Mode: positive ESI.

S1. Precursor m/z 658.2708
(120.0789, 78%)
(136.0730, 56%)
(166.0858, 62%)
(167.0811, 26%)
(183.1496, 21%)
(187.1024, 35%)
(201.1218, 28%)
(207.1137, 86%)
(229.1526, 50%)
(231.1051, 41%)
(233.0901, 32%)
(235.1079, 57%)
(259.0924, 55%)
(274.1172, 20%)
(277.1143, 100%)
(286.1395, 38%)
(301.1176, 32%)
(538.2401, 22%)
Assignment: Not annotated. Retention time: 3.7 min.

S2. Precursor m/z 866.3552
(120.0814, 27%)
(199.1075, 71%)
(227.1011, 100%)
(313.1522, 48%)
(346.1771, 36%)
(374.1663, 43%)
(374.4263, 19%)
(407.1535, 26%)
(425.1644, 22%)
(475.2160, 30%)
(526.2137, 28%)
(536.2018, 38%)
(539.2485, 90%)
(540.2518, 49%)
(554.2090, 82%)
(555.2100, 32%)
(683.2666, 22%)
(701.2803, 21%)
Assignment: Small ions: 120.0814 C8H10N+. Possible markers: 120.0814 (phenylalanine immonium). Retention time: 4.2 min.

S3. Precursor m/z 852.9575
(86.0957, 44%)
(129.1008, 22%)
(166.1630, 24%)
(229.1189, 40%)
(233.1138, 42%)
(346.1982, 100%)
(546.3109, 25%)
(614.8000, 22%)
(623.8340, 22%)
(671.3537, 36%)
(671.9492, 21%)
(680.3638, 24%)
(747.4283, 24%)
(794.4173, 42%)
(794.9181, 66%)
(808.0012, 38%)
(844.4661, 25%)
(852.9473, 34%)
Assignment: Small ions: 86.0957 C5H12N+. Possible markers: 86.0957 (leucine or isoleucine immonium). Retention time: 4.8 min.

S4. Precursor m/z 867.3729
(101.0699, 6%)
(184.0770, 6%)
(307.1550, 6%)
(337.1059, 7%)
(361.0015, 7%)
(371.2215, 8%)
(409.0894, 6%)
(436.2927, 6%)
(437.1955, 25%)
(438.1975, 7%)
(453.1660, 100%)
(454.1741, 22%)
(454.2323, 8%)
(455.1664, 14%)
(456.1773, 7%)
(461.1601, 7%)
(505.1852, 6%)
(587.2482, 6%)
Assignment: Small ions: 101.0699 C4H9N2O+. Retention time: 6.0 min.

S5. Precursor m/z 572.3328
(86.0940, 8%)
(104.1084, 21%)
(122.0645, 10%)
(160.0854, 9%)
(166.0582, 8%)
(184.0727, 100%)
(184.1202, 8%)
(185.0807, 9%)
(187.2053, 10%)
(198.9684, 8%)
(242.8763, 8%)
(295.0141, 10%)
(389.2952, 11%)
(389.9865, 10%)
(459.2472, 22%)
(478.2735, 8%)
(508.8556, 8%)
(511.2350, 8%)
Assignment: Fragment formulas: 459.2472 C23H40O7P+, 187.2053 C12H27O+, 184.0727 C5H15NO4P+. Best ion formula, uncertain: C29H51NO8P+. Retention time: 6.8 min.

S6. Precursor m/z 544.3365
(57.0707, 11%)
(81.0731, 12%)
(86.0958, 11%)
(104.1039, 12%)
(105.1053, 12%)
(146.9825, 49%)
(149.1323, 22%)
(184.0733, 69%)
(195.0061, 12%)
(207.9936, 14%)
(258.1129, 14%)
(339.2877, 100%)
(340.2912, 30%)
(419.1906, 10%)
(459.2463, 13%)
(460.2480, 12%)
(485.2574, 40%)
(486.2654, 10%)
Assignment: Main product ions: 149.1323 C11H17+, 146.9825 C2H5NaO4P+. A weak lead: LPC 18:1, C26H52NO7P, [M+Na]+. Retention time: 6.8 min.

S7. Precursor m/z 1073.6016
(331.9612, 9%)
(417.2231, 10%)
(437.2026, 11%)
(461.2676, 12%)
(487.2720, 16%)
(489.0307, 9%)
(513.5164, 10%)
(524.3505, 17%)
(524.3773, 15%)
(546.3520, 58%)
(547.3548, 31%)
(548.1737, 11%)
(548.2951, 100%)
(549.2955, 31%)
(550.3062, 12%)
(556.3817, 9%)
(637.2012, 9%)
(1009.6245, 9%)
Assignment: The ion is C48H96N2NaO18P2+. Another ion of the same compound would help confirm this. Much of the strong signal is not assigned to this ion. Retention time: 7.3 min.

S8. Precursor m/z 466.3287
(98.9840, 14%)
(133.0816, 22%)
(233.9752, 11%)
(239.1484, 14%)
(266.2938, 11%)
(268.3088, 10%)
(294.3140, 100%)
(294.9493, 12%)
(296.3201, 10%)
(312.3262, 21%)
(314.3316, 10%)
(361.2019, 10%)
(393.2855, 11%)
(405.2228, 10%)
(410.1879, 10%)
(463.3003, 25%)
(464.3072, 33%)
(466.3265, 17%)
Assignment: Fragment formulas: 312.3262 C20H42NO+, 294.3140 C20H40N+, 98.9840 H4O4P+. Probably LPE O-18:1, C23H48NO6P, as [M+H]+. Retention time: 7.4 min.

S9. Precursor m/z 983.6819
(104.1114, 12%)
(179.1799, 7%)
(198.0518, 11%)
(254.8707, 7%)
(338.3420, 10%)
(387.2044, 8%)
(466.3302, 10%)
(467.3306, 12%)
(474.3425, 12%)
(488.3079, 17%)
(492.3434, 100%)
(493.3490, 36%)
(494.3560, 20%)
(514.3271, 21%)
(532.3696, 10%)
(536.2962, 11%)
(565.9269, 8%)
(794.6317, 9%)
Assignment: Best ion formula, uncertain: C50H101N2O12P2+. Another ion of the same compound would help confirm this. Retention time: 7.7 min.

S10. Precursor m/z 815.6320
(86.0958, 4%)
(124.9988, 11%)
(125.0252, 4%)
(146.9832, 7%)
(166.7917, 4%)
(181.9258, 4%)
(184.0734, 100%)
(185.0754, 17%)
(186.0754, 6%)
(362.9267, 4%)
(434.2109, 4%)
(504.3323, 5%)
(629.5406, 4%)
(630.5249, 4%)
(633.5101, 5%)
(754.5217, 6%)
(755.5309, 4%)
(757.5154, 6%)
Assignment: A weak lead: PC 38:2, C46H88NO8P, [M+H]+. What was isolated is the M+1 isotope of that ion. Retention time: 8.2 min.

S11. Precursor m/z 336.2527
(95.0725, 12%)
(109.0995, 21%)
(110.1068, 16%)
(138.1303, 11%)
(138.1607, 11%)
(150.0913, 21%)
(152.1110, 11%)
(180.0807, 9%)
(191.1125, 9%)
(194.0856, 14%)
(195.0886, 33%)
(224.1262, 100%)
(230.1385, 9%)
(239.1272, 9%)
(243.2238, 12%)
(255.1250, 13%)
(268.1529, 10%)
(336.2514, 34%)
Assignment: The ion is C20H34NO3+. Retention time: 8.4 min.

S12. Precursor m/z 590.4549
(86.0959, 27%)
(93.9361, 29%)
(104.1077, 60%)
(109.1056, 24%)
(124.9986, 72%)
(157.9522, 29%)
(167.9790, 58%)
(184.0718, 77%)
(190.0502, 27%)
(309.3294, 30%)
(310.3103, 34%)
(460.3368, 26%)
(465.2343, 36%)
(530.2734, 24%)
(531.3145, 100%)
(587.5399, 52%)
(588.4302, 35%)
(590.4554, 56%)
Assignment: Assigned ions: 310.3103 C20H40NO+, 104.1077 C5H14NO+, 86.0959 C5H12N+. Best ion formula, uncertain: C32H65NO6P+. Much of the strong signal is not assigned to this ion. Retention time: 9.2 min.

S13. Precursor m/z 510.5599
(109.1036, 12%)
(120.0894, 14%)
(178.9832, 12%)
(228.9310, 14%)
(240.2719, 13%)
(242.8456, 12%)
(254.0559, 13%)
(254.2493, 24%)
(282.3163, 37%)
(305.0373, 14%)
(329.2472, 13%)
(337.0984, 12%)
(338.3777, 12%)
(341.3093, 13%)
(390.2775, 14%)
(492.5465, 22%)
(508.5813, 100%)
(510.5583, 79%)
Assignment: Fragments: 338.3777 C23H48N+, 282.3163 C19H40N+. Best ion formula, uncertain: C34H72NO+. Much of the strong signal is not assigned to this ion. Retention time: 9.9 min.

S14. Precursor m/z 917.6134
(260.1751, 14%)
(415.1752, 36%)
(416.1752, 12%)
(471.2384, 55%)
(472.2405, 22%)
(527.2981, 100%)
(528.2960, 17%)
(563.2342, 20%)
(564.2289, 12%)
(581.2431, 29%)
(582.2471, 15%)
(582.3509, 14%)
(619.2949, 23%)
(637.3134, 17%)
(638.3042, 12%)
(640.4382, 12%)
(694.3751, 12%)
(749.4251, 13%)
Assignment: Fragments: 749.4251 C44H61O10+, 527.2981 C31H43O7+, 471.2384 C27H35O7+, 415.1752 C23H27O7+. Best ion formula, uncertain: C56H85O10+. Retention time: 10.0 min.
Candidates for C56H84O10 [M+H]+, with the chance of each: CC(C)(C)c1cc(CCC(=O)OCC(CO)(COC(=O)CCc2cc(C(C)(C)C)c(O)c(C(C)(C)C)c2)COC(=O)CCc2cc(C(C)(C)C)c(O)c(C(C)(C)C)c2)cc(C(C)(C)C)c1O 18%; none of these 82%

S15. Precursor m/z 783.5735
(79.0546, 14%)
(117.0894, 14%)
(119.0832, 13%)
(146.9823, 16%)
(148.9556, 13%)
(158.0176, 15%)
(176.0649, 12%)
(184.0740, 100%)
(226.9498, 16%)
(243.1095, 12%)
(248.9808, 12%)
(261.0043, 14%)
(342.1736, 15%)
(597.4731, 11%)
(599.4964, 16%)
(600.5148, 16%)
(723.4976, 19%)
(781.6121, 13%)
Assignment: Small ions: 79.0546 C6H7+. Retention time: 11.1 min.

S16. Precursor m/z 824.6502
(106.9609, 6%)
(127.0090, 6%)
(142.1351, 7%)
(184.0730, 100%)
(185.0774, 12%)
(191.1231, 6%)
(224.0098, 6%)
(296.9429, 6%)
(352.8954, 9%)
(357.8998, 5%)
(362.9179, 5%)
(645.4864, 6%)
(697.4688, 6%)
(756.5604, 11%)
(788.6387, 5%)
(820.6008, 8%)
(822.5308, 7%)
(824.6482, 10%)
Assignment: Probably PC O-40:4, C48H90NO7P, as [M+H]+. Retention time: 13.3 min.

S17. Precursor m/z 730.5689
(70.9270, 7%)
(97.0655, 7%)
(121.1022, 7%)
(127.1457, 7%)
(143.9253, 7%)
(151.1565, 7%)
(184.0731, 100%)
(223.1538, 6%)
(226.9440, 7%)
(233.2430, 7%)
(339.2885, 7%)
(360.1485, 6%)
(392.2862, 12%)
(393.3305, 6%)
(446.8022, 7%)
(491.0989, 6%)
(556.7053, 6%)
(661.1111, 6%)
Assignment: Best ion formula, uncertain: C41H81NO7P+. Retention time: 13.3 min.

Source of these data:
Organism or sample type: Homo sapiens
Mass spectrometer: maXis
Study design: Cross-sectional and some longitudinal sputum samples from adult patients were profiled by untargeted LC-MS/MS to relate sputum metabolome to disease severity and microbiome. Samples were extracted with ethyl acetate/methanol and with ethanol.
Sample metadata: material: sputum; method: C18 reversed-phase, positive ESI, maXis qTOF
Data set: Cross Sectional CF Sputum Samples
